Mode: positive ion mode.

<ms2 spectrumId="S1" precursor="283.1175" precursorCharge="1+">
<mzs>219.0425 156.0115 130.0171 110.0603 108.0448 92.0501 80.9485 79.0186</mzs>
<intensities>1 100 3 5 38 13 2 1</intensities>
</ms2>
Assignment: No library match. Formula: undetermined. Small ions: 110.0603 C6H8NO+, 108.0448 C6H6NO+, 92.0501 C6H6N+. tR 5.0 min.

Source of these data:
Instrument: Q Exactive
Preparation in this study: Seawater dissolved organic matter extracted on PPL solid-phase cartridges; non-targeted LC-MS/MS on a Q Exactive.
Run type: pooled QC
Title: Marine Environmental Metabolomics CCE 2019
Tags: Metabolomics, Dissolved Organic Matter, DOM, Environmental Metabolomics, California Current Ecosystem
